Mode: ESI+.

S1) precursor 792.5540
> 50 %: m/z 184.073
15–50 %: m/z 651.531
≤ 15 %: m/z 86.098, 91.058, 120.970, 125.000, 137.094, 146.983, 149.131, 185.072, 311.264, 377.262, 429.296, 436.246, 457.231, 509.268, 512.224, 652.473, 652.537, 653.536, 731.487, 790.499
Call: Ion formula probably C45H79NO8P+. Confidence 0.76. tR 497 s.
Peaks:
- 125.000: C2H6O4P+
- 146.983: C4H4O4P+
- 149.131: C11H17+
- 436.246: C20H39NO7P+
- 457.231: C23H38O7P+
- 509.268: C27H42O7P+

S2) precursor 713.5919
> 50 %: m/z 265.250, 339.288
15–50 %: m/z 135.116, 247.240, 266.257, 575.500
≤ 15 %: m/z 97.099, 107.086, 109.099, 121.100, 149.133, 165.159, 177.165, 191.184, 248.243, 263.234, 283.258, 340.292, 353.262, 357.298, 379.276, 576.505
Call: The ion is C42H81O8+. This scan alone may not settle the call. Confidence 0.97. tR 501 s.
Peaks:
- 107.086: C8H11+
- 121.100: C9H13+
- 135.116: C10H15+
- 149.133: C11H17+
- 247.240: C18H31+
- 265.250: C18H33O+
- 339.288: C21H39O3+
- 357.298: C21H41O4+

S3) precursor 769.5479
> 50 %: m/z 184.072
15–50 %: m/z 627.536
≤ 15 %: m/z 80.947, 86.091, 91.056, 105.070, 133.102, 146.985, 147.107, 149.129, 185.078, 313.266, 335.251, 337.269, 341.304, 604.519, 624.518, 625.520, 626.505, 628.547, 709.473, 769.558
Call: Ion C42H78N2O8P+, likely [M+NH4]+ of C42H74NO8P; structure open. Confidence 0.76. tR 526 s.
Peaks:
- 105.070: C8H9+
- 133.102: C10H13+
- 149.129: C6H17N2O2+
- 337.269: C16H37N2O5+
- 709.473: C40H70O8P+ loss of C2H8N2

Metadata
Source: Mus musculus
MS platform: maXis
Study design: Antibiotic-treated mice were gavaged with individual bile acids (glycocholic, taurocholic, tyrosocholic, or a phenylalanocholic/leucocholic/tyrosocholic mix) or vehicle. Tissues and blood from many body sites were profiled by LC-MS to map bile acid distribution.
Health: healthy
Treatment: gavage of Tyrosocholic acid
Background: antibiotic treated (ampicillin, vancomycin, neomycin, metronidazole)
Material: jejunum
Extract: methanol-water (7:3)
Method: C18 reverse phase, ESI positive, maXis Impact HD
Study: Antibiotic Mice All Tissue
MassIVE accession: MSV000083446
